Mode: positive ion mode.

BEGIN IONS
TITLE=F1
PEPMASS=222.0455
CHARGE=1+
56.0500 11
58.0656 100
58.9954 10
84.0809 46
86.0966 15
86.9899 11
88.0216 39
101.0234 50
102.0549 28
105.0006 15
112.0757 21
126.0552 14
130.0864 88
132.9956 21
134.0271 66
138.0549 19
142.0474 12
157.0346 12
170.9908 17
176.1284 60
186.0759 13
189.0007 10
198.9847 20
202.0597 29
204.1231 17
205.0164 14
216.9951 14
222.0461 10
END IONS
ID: By mass alone: 58.0656 C3H8N+, 56.0500 C3H6N+. tR 0.3 min.

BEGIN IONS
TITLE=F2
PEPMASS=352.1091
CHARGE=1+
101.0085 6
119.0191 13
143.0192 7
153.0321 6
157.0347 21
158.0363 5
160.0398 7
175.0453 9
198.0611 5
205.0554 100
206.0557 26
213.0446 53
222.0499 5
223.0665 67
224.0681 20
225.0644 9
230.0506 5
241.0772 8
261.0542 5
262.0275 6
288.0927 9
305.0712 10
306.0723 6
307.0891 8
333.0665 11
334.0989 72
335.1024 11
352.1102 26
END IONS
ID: Precursor loses H2O to 334.0989, C5H7NO3 to 223.0665. tR 0.3 min.

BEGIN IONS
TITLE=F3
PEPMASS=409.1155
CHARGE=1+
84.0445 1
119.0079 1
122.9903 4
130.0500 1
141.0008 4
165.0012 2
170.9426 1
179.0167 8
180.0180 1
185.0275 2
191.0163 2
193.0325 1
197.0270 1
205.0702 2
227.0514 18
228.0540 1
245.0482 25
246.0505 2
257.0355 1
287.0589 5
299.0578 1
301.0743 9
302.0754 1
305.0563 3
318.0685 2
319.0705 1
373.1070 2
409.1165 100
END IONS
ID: By mass alone: 130.0500 C5H8NO3+, 84.0445 C4H6NO+. tR 0.3 min.

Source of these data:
Source given for the study: environmental samples
Instrument: Q Exactive
Preparation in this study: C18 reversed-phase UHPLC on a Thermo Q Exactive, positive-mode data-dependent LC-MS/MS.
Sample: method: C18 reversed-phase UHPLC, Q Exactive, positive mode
Title: EMP 500 Metabolomics
Accession: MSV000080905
